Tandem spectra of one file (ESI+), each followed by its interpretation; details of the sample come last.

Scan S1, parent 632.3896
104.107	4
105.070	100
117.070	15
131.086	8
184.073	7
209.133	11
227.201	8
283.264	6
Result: Fragments with one fitting formula: 131.086 C10H11+, 117.070 C9H9+, 105.070 C8H9+. No formula scored well. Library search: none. Eluted at 14.3 min.

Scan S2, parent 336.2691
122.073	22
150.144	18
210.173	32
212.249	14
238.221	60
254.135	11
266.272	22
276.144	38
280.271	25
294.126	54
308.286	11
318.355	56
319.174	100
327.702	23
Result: The ion is C24H34N+. A better scan would help confirm this. Much of the strong signal is not assigned to this ion. Eluted at 14.4 min.

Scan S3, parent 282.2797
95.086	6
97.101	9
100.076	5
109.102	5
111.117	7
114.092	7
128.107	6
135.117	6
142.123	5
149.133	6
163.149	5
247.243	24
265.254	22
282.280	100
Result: A weak lead: FA 18:1 amide, C18H35NO, [M+H]+. Eluted at 14.5 min.
Peak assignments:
95.086 = C7H11+
97.101 = C7H13+
100.076 = C5H10NO+
109.102 = C8H13+
111.117 = C8H15+
114.092 = C6H12NO+
128.107 = C7H14NO+
135.117 = C10H15+
142.123 = C8H16NO+
149.133 = C11H17+
247.243 = C18H31+ (H2O + NH3 lost)
265.254 = C18H33O+ (NH3 lost)
282.280 = C18H36NO+ (precursor)

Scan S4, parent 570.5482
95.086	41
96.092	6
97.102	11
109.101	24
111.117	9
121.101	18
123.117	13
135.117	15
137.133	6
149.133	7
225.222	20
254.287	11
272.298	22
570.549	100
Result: Fragments with one fitting formula: 149.133 C11H17+, 137.133 C10H17+, 135.117 C10H15+, 123.117 C9H15+, 121.101 C9H13+, 111.117 C8H15+, 109.101 C8H13+, 97.102 C7H13+, 95.086 C7H11+. No formula scored well. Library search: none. Eluted at 14.5 min.

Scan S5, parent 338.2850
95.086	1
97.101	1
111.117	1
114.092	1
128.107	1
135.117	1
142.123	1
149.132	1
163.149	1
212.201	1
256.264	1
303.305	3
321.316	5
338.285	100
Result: Fragments with one fitting formula: 163.149 C12H19+, 149.132 C11H17+, 135.117 C10H15+, 128.107 C7H14NO+, 114.092 C6H12NO+, 111.117 C8H15+, 97.101 C7H13+, 95.086 C7H11+. No formula scored well. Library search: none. Eluted at 14.6 min.

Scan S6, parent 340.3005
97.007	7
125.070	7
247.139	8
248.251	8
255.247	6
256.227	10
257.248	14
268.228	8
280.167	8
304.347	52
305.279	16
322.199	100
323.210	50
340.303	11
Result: The ion is C24H38N+. A better scan would help confirm this. Much of the strong signal is not assigned to this ion. Eluted at 14.6 min.

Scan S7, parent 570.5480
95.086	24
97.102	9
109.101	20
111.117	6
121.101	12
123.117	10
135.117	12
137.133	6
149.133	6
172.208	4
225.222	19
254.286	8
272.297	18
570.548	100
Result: Fragments with one fitting formula: 149.133 C11H17+, 137.133 C10H17+, 135.117 C10H15+, 123.117 C9H15+, 121.101 C9H13+, 111.117 C8H15+, 109.101 C8H13+, 97.102 C7H13+, 95.086 C7H11+. Ranked ion formulas (unconfirmed): C35H72NO4+, score 0.45. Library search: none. Eluted at 14.7 min.

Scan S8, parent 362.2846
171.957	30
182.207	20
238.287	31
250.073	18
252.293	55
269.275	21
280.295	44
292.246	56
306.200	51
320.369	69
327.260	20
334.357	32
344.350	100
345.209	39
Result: The ion is C26H36N+. A better scan would help confirm this. Much of the strong signal is not assigned to this ion. Eluted at 14.7 min.

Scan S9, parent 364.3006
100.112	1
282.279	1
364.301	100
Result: Best ion formula, uncertain: C26H38N+. Possibly formed in the source. Eluted at 14.7 min.
Peak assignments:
100.112 = C6H14N+
364.301 = C26H38N+ (precursor)

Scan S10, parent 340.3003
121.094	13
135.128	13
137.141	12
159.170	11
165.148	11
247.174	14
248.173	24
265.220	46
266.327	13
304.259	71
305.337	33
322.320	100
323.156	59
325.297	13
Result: The ion is C24H38N+. A better scan would help confirm this. Much of the strong signal is not assigned to this ion. Eluted at 14.9 min.

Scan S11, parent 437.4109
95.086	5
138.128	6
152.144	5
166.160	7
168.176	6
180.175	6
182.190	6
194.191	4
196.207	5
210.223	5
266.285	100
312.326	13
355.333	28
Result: Best ion formula, uncertain: C27H53N2O2+. Eluted at 15.0 min.
Peak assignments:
95.086 = C7H11+
138.128 = C9H16N+
152.144 = C10H18N+
166.160 = C11H20N+
168.176 = C11H22N+
180.175 = C12H22N+
182.190 = C12H24N+
194.191 = C13H24N+
196.207 = C13H26N+
210.223 = C14H28N+
266.285 = C18H36N+
355.333 = C21H43N2O2+ (C6H10 lost)

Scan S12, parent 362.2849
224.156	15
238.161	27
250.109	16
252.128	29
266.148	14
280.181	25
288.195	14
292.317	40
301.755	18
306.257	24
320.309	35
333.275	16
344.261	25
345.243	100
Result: The ion is C26H36N+. A better scan would help confirm this. Much of the strong signal is not assigned to this ion. Eluted at 15.1 min.

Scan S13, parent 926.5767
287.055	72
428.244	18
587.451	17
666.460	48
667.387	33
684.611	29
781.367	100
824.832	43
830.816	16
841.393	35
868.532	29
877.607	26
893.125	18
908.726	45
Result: Best ion formula, uncertain: C49H85NO13P+. A better scan would help confirm this. Much of the strong signal is not assigned to this ion. Eluted at 15.1 min.

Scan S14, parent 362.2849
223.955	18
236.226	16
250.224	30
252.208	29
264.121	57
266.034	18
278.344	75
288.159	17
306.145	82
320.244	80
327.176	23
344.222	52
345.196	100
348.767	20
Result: No formula scored well. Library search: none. Eluted at 15.2 min.

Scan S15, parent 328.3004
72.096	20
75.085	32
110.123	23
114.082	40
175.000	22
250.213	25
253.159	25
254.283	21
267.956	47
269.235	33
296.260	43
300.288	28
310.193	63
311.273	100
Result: Best ion formula, uncertain: C23H38N+. Much of the strong signal is not assigned to this ion. Eluted at 15.3 min.

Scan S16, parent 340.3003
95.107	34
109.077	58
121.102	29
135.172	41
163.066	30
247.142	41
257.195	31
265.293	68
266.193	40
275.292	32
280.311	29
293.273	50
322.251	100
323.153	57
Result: The ion is C24H38N+. A better scan would help confirm this. Eluted at 15.5 min.

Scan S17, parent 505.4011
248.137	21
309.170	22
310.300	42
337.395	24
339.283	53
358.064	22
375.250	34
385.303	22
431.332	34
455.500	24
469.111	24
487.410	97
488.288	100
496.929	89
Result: Best ion formula, uncertain: C30H53N2O4+. A better scan would help confirm this. Much of the strong signal is not assigned to this ion. Eluted at 15.7 min.

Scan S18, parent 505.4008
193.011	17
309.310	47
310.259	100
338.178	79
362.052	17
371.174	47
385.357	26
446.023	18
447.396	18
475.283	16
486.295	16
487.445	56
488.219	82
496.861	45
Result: Best ion formula, uncertain: C30H53N2O4+. A better scan would help confirm this. Much of the strong signal is not assigned to this ion. Eluted at 15.8 min.

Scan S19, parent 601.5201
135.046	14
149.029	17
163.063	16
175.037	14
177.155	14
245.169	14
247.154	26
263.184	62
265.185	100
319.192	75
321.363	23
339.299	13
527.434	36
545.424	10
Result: Best ion formula, uncertain: C39H69O4+. A better scan would help confirm this. Much of the strong signal is not assigned to this ion. Eluted at 15.9 min.

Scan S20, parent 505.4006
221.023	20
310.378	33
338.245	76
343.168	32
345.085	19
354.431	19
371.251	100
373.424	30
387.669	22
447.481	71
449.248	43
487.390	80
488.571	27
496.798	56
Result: Best ion formula, uncertain: C30H53N2O4+. Much of the strong signal is not assigned to this ion. Eluted at 16.0 min.

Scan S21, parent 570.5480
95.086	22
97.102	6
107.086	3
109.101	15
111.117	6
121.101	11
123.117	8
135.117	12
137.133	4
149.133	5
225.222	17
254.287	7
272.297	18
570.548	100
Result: Fragments with one fitting formula: 149.133 C11H17+, 137.133 C10H17+, 135.117 C10H15+, 123.117 C9H15+, 121.101 C9H13+, 111.117 C8H15+, 109.101 C8H13+, 107.086 C8H11+, 97.102 C7H13+, 95.086 C7H11+. No formula scored well. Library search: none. Eluted at 16.1 min.

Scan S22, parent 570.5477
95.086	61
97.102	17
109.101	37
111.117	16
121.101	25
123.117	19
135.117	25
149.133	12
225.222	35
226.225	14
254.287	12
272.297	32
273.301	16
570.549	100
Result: Fragments with one fitting formula: 149.133 C11H17+, 135.117 C10H15+, 123.117 C9H15+, 121.101 C9H13+, 111.117 C8H15+, 109.101 C8H13+, 97.102 C7H13+, 95.086 C7H11+. Ranked ion formulas (unconfirmed): C35H72NO4+, score 0.26. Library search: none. Eluted at 16.2 min.

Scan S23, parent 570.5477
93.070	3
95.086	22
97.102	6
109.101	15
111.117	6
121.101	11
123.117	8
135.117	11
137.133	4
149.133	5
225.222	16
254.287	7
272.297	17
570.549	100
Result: Fragments with one fitting formula: 149.133 C11H17+, 137.133 C10H17+, 135.117 C10H15+, 123.117 C9H15+, 121.101 C9H13+, 111.117 C8H15+, 109.101 C8H13+, 97.102 C7H13+, 95.086 C7H11+, 93.070 C7H9+. No formula scored well. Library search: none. Eluted at 16.4 min.

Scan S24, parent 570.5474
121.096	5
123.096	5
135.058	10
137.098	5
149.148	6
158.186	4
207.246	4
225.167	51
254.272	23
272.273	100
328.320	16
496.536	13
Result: Best ion formula, uncertain: C35H72NO4+. A better scan would help confirm this. Eluted at 16.5 min.

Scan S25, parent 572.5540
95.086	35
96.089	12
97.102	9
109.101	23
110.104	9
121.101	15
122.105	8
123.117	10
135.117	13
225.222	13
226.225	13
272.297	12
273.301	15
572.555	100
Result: Fragments with one fitting formula: 135.117 C10H15+, 123.117 C9H15+, 121.101 C9H13+, 109.101 C8H13+, 97.102 C7H13+, 95.086 C7H11+. No formula scored well. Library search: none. Eluted at 16.5 min.

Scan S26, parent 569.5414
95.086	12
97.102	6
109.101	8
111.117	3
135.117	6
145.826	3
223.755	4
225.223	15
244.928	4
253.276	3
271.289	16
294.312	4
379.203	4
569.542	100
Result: Fragments with one fitting formula: 135.117 C10H15+, 111.117 C8H15+, 109.101 C8H13+, 97.102 C7H13+, 95.086 C7H11+. No formula scored well. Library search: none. Eluted at 16.6 min.

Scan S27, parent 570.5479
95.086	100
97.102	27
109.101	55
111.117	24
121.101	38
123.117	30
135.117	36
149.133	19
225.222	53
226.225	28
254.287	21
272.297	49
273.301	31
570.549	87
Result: Best ion formula, uncertain: C35H72NO4+. A better scan would help confirm this. Eluted at 16.7 min.
Peak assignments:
95.086 = C7H11+
97.102 = C7H13+
109.101 = C8H13+
111.117 = C8H15+
121.101 = C9H13+
123.117 = C9H15+
135.117 = C10H15+
149.133 = C11H17+
225.222 = C15H29O+
570.549 = C35H72NO4+ (precursor)

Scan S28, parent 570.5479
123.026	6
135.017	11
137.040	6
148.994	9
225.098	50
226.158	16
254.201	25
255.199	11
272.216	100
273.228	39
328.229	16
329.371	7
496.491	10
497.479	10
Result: Best ion formula, uncertain: C35H72NO4+. A better scan would help confirm this. Eluted at 16.7 min.

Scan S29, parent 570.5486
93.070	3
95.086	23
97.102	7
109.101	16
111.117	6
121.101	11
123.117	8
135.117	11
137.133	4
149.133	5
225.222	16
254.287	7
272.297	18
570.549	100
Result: Best ion formula, uncertain: C35H72NO4+. A better scan would help confirm this. Eluted at 16.7 min.
Peak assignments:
93.070 = C7H9+
95.086 = C7H11+
97.102 = C7H13+
109.101 = C8H13+
111.117 = C8H15+
121.101 = C9H13+
123.117 = C9H15+
135.117 = C10H15+
137.133 = C10H17+
149.133 = C11H17+
225.222 = C15H29O+
570.549 = C35H72NO4+ (precursor)

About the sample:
Organism: Homo sapiens
Mass spectrometer: LTQ Orbitrap Velos
This injection: treatment: SARS-CoV-2 infection (USA-WA1/2020); material: cells; strain: HEK293T-ACE2
Study: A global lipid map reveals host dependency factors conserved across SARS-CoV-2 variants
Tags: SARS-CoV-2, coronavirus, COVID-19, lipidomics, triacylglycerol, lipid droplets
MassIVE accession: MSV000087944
